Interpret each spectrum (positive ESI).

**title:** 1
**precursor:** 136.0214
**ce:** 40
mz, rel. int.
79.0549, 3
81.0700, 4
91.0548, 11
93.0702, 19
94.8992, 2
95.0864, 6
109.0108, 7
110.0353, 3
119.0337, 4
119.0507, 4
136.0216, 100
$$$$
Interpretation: Ion formula probably C7H6NS+. This spectrum alone may not be enough to confirm it. The spectrum may be mixed. Eluted at 0.3 min.

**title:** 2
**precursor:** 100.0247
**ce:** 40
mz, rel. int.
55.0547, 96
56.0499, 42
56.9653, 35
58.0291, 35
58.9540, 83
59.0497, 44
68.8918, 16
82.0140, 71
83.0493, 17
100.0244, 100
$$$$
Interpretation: Neutral losses: H2O to 82.0140. Eluted at 0.3 min.

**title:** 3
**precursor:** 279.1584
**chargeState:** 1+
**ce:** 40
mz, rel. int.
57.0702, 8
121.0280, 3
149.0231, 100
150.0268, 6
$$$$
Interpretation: Ion C16H23O4+, likely [M+H]+ of C16H22O4; structure open. Likely class: Benzene and substituted derivatives. Eluted at 0.3 min.
Candidates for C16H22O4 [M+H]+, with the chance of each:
Dibutyl phthalate, CCCCOC(=O)c1ccccc1C(=O)OCCCC, p=30%
Diisobutyl phthalate, CC(C)COC(=O)c1ccccc1C(=O)OCC(C)C, p=8%
not listed, p=62%
Peak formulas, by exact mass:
57.0702 C4H9+
149.0231 C8H5O3+

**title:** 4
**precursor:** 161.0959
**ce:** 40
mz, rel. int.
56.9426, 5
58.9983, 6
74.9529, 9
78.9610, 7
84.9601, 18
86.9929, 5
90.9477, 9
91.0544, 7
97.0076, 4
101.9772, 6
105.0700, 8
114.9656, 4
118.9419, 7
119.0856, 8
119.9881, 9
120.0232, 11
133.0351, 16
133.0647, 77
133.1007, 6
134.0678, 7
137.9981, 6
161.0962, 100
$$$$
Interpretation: Ion C11H13O+, likely [M+H]+ of C11H12O; structure open. Eluted at 0.3 min.
Candidates, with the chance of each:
Ethyl 3-phenylpropionate, CCOC(=O)CCc1ccccc1 as [M+H-H2O]+, p=7%
1-(4-prop-2-enylphenyl)ethanone, C=CCc1ccc(C(C)=O)cc1 as [M+H]+, p=4%
not listed, p=89%
Peak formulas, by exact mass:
91.0544 C7H7+
105.0700 C8H9+
119.0856 C9H11+
133.0647 C9H9O+
133.1007 C10H13+
161.0962 C11H13O+ (precursor)

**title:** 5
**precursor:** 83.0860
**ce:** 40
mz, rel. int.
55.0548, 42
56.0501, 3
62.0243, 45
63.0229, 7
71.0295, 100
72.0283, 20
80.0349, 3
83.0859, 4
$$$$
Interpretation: Neutral losses: C2H4 to 55.0548. Low-mass fragments fit 55.0548 C4H7+. The spectrum may be mixed. Eluted at 0.3 min.

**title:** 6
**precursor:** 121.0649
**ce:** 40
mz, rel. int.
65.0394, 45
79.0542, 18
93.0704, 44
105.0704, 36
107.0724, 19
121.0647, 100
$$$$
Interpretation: Ion formula probably C8H9O+. The spectrum may be mixed. Eluted at 0.3 min.
Peak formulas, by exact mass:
65.0394 C5H5+
79.0542 C6H7+
93.0704 C7H9+
121.0647 C8H9O+ (precursor)

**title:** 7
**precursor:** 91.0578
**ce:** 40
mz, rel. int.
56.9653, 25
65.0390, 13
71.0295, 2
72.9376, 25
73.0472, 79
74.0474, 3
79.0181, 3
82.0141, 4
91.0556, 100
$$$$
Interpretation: Reads as siloxane background ion. The spectrum may be mixed. Eluted at 0.3 min.

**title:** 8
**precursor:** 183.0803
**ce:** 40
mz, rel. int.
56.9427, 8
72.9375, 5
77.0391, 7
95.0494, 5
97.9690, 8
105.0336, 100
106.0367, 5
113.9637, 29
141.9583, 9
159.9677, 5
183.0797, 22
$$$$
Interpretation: [M+H]+ of C13H10O; a weak lead is Benzophenone, O=C(c1ccccc1)c1ccccc1 or something close to it. Likely class: Benzene and substituted derivatives. Eluted at 0.3 min.
Candidates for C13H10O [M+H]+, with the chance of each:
Benzophenone, O=C(c1ccccc1)c1ccccc1, p=48%
not listed, p=52%
Peak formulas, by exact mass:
77.0391 C6H5+
95.0494 C6H7O+
105.0336 C7H5O+
183.0797 C13H11O+ (precursor)

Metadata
Species: Homo sapiens
Acquired on: Thermo Q Exactive HF-X Orbitrap
Sample metadata: material: gastric cancer cells; strain: SNU-668 Erastin-resistant; method: positive ion mode; genotype: ESRP1 knockdown (shRNA); chromatography: Reversed phase; ACQUITY UPLC HSS T3 (100 x 2.1 mm, 1.8 µm); sample source: siESRP1_6
Title: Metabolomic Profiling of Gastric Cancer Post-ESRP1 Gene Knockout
